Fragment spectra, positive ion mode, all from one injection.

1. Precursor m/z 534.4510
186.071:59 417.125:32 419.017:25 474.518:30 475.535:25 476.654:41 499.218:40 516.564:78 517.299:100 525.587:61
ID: Ion formula probably C33H60NO4+. This scan alone may not settle the call. Much of the strong signal is not assigned to this ion. Elutes at 15.3 min.

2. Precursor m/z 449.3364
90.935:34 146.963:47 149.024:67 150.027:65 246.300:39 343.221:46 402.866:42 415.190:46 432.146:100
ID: Ion formula probably C26H45N2O4+. This scan alone may not settle the call. Elutes at 13.7 min.

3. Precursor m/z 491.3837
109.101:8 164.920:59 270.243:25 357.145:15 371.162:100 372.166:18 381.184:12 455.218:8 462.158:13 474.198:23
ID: By mass alone: 109.101 C8H13+. No confident formula. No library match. Elutes at 14.8 min.

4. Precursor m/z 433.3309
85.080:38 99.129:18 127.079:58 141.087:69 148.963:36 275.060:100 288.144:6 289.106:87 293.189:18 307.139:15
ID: Ion formula probably C27H45O4+. This scan alone may not settle the call. Much of the strong signal is not assigned to this ion. Elutes at 15.1 min.

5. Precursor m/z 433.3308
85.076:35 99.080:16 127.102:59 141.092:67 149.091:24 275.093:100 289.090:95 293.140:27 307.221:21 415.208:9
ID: Ion formula probably C27H45O4+. This scan alone may not settle the call. Much of the strong signal is not assigned to this ion. Elutes at 15.9 min.

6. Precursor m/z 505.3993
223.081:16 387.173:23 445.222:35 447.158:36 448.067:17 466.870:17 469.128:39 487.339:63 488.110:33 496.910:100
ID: Ion formula probably C30H53N2O4+. This scan alone may not settle the call. Much of the strong signal is not assigned to this ion. Elutes at 15.0 min.

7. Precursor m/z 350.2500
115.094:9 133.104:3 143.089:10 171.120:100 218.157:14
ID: Tentative formulas, best first: C21H36NOS+ (84% of fragment height). If right, neutral C21H35NOS, [M+H]+. If C21H36NOS+: assigned ions: 218.157 C11H24NOS+, 171.120 C10H19S+, 143.089 C8H15S+. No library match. Elutes at 13.5 min.

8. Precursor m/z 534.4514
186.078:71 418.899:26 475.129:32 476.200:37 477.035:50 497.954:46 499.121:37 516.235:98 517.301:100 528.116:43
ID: Ion formula C33H60NO4+; adduct and structure open. This scan alone may not settle the call. Much of the strong signal is not assigned to this ion. Elutes at 15.9 min.

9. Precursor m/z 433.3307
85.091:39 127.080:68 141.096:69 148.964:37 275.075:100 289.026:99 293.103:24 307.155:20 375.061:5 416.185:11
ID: Ion formula probably C27H45O4+. This scan alone may not settle the call. Much of the strong signal is not assigned to this ion. Elutes at 15.5 min.

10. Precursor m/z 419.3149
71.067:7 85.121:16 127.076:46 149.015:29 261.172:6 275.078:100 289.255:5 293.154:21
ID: Ion formula probably C26H43O4+. This scan alone may not settle the call. Much of the strong signal is not assigned to this ion. Elutes at 14.2 min.

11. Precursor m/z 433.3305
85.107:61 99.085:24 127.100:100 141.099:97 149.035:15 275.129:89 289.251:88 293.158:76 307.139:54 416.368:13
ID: Ion formula probably C27H45O4+. This scan alone may not settle the call. Much of the strong signal is not assigned to this ion. Elutes at 13.9 min.

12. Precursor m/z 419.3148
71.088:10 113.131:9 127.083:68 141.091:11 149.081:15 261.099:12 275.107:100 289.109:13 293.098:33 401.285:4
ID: Ion formula probably C26H43O4+. This scan alone may not settle the call. Much of the strong signal is not assigned to this ion. Elutes at 13.6 min.

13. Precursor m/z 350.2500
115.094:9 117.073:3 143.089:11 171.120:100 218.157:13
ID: Tentative formulas, best first: C21H36NOS+ (83% of fragment height). If right, neutral C21H35NOS, [M+H]+. If C21H36NOS+: main product ions: 218.157 C11H24NOS+, 171.120 C10H19S+, 143.089 C8H15S+. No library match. Elutes at 13.3 min.

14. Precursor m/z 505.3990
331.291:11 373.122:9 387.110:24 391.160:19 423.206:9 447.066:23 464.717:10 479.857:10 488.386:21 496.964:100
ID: Ion formula probably C30H53N2O4+. This scan alone may not settle the call. Much of the strong signal is not assigned to this ion. Elutes at 15.2 min.

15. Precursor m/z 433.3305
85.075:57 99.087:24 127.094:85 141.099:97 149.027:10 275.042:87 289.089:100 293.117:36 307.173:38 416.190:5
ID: Ion formula probably C27H45O4+. This scan alone may not settle the call. Much of the strong signal is not assigned to this ion. Elutes at 14.3 min.

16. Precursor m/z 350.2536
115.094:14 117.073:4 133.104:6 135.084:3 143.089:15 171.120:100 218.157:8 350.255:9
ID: Tentative formulas, best first: C21H36NOS+ (82% of fragment height). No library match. Elutes at 15.0 min.

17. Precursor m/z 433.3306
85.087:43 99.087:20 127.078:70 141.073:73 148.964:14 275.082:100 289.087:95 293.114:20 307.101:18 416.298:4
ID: Ion formula probably C27H45O4+. This scan alone may not settle the call. Much of the strong signal is not assigned to this ion. Elutes at 14.7 min.

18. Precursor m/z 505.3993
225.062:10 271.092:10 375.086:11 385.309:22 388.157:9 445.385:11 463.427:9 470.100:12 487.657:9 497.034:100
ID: Ion formula probably C30H53N2O4+. This scan alone may not settle the call. Much of the strong signal is not assigned to this ion. Elutes at 15.6 min.

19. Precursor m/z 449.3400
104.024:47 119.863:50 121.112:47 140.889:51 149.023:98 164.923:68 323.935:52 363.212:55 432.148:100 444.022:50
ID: Ion formula probably C26H45N2O4+. This scan alone may not settle the call. Elutes at 14.3 min.

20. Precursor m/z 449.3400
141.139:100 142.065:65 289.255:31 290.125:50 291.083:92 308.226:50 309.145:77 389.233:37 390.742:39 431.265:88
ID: By mass alone: 142.065 C10H8N+, 141.139 C8H17N2+. No confident formula. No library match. Elutes at 14.6 min.

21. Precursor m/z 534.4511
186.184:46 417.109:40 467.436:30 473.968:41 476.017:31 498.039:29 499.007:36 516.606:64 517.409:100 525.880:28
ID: Ion formula C33H60NO4+; adduct and structure open. This scan alone may not settle the call. Much of the strong signal is not assigned to this ion. Elutes at 15.7 min.

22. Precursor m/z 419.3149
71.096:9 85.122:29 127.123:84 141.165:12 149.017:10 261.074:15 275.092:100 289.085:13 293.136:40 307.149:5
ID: Ion formula probably C26H43O4+. This scan alone may not settle the call. Much of the strong signal is not assigned to this ion. Elutes at 13.2 min.

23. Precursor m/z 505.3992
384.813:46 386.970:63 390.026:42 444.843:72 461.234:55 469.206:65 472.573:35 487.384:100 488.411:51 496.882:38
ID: Ion formula probably C30H53N2O4+. This scan alone may not settle the call. Much of the strong signal is not assigned to this ion. Elutes at 15.8 min.

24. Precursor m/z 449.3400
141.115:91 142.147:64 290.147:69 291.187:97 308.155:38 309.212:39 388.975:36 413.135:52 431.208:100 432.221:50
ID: Ion formula probably C26H45N2O4+. This scan alone may not settle the call. Much of the strong signal is not assigned to this ion. Elutes at 14.3 min.

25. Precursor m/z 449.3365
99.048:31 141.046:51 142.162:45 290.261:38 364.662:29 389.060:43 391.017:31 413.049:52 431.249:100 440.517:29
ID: Ion formula probably C26H45N2O4+. This scan alone may not settle the call. Much of the strong signal is not assigned to this ion. Elutes at 13.9 min.

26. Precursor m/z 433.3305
98.984:25 129.073:3 149.023:100[C8H5O3+] 167.034:6[C8H7O4+] 208.953:4 210.950:5 265.989:5 323.225:10 373.122:3 433.330:6[C27H45O4+ precursor]
ID: Ion formula probably C27H45O4+. Elutes at 13.9 min.
Possible structures for C27H44O4 [M+H]+ (probability): 2-O-decyl 1-O-nonyl benzene-1,2-dicarboxylate, CCCCCCCCCCOC(=O)c1ccccc1C(=O)OCCCCCCCCC, p=16% | other, p=84%

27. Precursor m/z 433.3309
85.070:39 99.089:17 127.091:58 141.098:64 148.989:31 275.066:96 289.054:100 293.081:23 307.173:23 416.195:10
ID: Ion formula probably C27H45O4+. This scan alone may not settle the call. Much of the strong signal is not assigned to this ion. Elutes at 15.7 min.

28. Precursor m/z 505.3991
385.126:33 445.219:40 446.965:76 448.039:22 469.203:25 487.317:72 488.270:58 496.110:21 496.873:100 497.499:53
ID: Ion formula probably C30H53N2O4+. This scan alone may not settle the call. Much of the strong signal is not assigned to this ion. Elutes at 14.6 min.

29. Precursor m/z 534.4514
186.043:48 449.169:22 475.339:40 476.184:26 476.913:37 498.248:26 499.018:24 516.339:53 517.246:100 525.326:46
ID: Ion formula probably C33H60NO4+. This scan alone may not settle the call. Much of the strong signal is not assigned to this ion. Elutes at 15.2 min.

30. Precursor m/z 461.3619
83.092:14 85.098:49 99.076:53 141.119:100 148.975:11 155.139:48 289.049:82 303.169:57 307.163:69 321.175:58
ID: Ion formula C29H49O4+; adduct and structure open. This scan alone may not settle the call. Much of the strong signal is not assigned to this ion. Elutes at 16.0 min.

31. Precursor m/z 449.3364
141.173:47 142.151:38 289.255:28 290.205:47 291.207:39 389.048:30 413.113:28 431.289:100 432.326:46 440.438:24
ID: Ion formula probably C26H45N2O4+. This scan alone may not settle the call. Much of the strong signal is not assigned to this ion. Elutes at 13.4 min.

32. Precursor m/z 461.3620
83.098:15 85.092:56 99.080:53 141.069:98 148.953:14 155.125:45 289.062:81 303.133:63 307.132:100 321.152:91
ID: Ion formula probably C29H49O4+. This scan alone may not settle the call. Much of the strong signal is not assigned to this ion. Elutes at 15.8 min.

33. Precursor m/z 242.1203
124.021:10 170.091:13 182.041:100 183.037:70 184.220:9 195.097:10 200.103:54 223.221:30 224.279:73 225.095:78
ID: Ion formula probably C12H20NO2S+. Much of the strong signal is not assigned to this ion. Elutes at 14.0 min.

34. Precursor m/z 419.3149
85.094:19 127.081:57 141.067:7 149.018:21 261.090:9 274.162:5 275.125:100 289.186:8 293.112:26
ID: Ion formula C26H43O4+; adduct and structure open. This scan alone may not settle the call. Much of the strong signal is not assigned to this ion. Elutes at 13.9 min.

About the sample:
Mass spectrometer: LTQ Velos ETD
Run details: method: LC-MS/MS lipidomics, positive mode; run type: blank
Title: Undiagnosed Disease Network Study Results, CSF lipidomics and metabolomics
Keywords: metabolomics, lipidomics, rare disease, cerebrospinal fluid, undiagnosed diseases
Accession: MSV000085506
